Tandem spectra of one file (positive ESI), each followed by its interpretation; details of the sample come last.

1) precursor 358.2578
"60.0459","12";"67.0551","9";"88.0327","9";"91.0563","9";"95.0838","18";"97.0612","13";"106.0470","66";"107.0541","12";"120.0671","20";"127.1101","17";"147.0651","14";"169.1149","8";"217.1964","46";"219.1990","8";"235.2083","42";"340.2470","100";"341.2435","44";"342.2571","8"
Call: Small ions: 95.0838 C7H11+.

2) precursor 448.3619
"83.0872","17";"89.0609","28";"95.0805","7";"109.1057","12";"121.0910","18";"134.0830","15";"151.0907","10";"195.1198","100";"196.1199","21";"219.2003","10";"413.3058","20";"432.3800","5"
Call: Ion formula probably C24H50NO6+.

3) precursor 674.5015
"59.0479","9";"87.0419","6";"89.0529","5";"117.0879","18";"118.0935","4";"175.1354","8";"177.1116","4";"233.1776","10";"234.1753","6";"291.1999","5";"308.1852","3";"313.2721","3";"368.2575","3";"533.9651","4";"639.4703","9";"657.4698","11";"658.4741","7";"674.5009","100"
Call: Neutral losses: NH3 to 657.4698. Small ions: 59.0479 C3H7O+.

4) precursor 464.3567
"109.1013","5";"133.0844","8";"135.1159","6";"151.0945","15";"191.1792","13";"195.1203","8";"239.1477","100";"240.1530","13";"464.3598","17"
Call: Small ions: 135.1159 C10H15+. Formula candidates: C24H50NO7+ (score 0.47, explains 61%).

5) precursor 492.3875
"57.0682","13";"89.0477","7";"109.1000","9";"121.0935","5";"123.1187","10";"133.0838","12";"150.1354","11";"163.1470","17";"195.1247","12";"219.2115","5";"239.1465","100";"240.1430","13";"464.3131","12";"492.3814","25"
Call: Small ions: 163.1470 C12H19+, 109.1000 C8H13+, 57.0682 C4H9+. Formula candidates: C26H54NO7+ (score 0.40, explains 54%).

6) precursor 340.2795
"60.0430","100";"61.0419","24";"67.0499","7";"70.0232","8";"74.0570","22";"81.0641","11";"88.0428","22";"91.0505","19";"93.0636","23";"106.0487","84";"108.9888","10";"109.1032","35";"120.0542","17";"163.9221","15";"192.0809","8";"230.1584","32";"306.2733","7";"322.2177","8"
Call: Small ions: 106.0487 C3H8NO3+, 60.0430 C2H6NO+.

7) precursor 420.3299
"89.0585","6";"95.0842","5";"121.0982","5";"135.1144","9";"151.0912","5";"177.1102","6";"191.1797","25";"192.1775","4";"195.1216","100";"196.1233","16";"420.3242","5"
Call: Formula candidates: C22H46NO6+ (score 0.60, explains 51%). Top candidate: [M+NH4]+ of C22H42O6. Assuming C22H46NO6+: peaks explained: 195.1216 C8H19O5+, 135.1144 C10H15+, 95.0842 C7H11+.

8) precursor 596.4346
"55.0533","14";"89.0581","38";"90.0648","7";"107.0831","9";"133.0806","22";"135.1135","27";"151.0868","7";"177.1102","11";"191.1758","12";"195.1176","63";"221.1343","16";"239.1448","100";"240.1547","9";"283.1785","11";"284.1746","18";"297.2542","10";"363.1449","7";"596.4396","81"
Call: Small ions: 89.0581 C4H9O2+, 55.0533 C4H7+.

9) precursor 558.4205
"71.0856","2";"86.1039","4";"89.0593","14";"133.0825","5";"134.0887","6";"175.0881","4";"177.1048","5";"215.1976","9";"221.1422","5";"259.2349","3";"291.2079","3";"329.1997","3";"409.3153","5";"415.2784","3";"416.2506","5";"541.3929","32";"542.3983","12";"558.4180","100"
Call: Neutral losses: NH3 to 541.3929. Small ions: 89.0593 C4H9O2+, 71.0856 C5H11+.

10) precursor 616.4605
"57.0343","4";"59.0507","6";"67.0550","4";"99.0772","4";"117.0888","22" = C6H13O2+;"123.1151","3" = C9H15+;"133.0836","6" = C6H13O3+;"175.1293","18";"233.1723","3" = C12H25O4+;"291.2148","7" = C15H31O5+;"349.2613","5";"407.2978","7";"581.4221","6" = C30H61O10+ (H2O + NH3 lost);"582.4189","5" = C29H60NO10+ (CH6O lost);"599.4317","34" = C30H63O11+ (NH3 lost);"600.4371","8";"601.4404","5";"616.4565","100" = C30H66NO11+ (precursor)
Call: [M+NH4]+ of C30H62O11; a weak lead is PPG (10), CC(O)COC(C)COC(C)COC(C)COC(C)COC(C)COC(C)COC(C)COC(C)COC(C)CO or something close to it. Confidence 0.58.
Candidates for C30H62O11 [M+NH4]+, with the chance of each: PPG (10), CC(O)COC(C)COC(C)COC(C)COC(C)COC(C)COC(C)COC(C)COC(C)COC(C)CO (31%) | something else (69%)

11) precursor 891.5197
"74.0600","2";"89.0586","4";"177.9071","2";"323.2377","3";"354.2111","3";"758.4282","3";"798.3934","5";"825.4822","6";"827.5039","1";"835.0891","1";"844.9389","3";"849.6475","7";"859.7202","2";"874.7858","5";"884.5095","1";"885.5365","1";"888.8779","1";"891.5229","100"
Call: Small ions: 89.0586 C4H9O2+, 74.0600 C3H8NO+.

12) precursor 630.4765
"83.0886","26";"89.0574","92";"97.0996","33" = C7H13+;"125.1329","26";"133.0862","91";"134.0886","12";"177.1087","19";"219.1260","12";"221.1256","19";"269.2338","15";"313.2686","12" = C19H37O3+;"345.2274","13" = C21H31NO3+•;"371.2312","15";"415.2467","20" = C18H39O10+;"507.3858","13";"595.4374","100" = C31H63O10+ (H2O + NH3 lost);"596.4589","28";"597.4358","17"
Call: Ion formula probably C31H68NO11+. Confidence 0.58.

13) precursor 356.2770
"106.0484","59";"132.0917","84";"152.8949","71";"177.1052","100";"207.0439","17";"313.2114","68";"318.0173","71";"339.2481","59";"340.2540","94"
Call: Neutral losses: NH3 to 339.2481. Small ions: 106.0484 C3H8NO3+.

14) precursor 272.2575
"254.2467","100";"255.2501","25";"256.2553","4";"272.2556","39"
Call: Formula candidates: C16H34NO2+ (score 0.88, explains 43%). Top candidate: [M+H]+ of C16H33NO2.

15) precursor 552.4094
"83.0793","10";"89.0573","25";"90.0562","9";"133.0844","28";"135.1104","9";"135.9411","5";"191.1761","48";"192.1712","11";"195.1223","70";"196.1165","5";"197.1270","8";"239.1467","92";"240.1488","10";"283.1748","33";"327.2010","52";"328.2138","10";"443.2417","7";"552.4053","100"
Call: Small ions: 135.1104 C5H15N2O2+.

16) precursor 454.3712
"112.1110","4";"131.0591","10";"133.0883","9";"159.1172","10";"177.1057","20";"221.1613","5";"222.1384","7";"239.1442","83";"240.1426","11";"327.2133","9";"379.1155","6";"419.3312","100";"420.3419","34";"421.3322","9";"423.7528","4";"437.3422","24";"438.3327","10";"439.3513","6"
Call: Neutral losses: NH3 to 437.3422, H2O + NH3 to 419.3312. Small ions: 131.0591 C8H7N2+.

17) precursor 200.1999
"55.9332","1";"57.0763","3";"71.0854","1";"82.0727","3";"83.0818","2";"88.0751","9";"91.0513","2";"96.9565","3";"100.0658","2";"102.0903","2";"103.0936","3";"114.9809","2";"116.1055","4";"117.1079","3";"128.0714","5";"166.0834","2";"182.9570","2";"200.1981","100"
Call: Ion C12H26NO+, likely [M+H]+ of C12H25NO; structure open.

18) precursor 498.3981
"57.0319","5" = C3H5O+;"69.0704","6";"88.0463","5";"110.0632","9";"111.1205","7";"177.1041","5";"221.1338","9";"283.1743","20";"284.1957","5";"285.1656","6";"429.2108","4";"442.0050","4";"463.3583","100" = C25H51O7+ (H2O + NH3 lost);"464.3604","44";"465.3624","15";"481.3710","19" = C25H53O8+ (NH3 lost);"483.3463","7";"498.3976","99" = C25H56NO8+ (precursor)
Call: Ion formula probably C25H56NO8+. This spectrum alone may not be enough to confirm it. Confidence 0.65.
Candidates for C25H52O8 [M+NH4]+, with the chance of each: CCCCCCCCCCCOCCOCCOCCOCCOCCOCCOCCO (25%) | something else (75%)

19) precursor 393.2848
"376.2577","100" = C21H34N3O3+ (NH3 lost);"377.2617","30";"378.2609","7"
Call: Ion formula probably C21H37N4O3+. Confidence 0.60.
Candidates for C21H33N3O3 [M+NH4]+, with the chance of each: CC(C)(C)C(=O)Nc1cc(NC(=O)C(C)(C)C)cc(NC(=O)C(C)(C)C)c1 (46%) | something else (54%)

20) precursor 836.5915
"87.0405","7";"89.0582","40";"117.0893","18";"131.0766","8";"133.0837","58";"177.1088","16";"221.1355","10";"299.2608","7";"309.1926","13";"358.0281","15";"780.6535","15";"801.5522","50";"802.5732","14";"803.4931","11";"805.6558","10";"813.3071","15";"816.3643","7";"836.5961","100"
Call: Neutral losses: H2O + NH3 to 801.5522. Small ions: 89.0582 C4H9O2+.

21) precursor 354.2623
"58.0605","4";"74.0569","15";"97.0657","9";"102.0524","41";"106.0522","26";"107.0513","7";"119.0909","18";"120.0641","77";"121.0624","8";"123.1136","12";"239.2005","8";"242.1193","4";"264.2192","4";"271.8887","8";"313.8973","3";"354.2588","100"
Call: Ion C20H36NO4+, likely [M+H]+ of C20H35NO4; structure open.

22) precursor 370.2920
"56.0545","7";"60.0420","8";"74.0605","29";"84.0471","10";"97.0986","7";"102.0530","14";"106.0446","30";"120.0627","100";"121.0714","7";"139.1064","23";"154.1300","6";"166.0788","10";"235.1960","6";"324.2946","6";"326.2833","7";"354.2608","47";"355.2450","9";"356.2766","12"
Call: Ion formula probably C21H40NO4+. Much of the strong signal is not assigned to this ion.

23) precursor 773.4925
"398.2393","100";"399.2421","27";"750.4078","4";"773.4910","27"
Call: Ion formula probably C42H66N6NaO6+. Confidence 0.53.

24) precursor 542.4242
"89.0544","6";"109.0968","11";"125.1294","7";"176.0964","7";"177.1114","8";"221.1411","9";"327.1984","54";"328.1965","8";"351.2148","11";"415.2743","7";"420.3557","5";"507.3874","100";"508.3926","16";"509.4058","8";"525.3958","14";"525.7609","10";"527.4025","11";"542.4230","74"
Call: Neutral losses: NH3 to 525.3958.

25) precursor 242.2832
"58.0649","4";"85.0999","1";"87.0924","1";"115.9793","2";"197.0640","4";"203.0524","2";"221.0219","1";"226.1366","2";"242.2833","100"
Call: Ion formula C16H36N+; adduct and structure open.
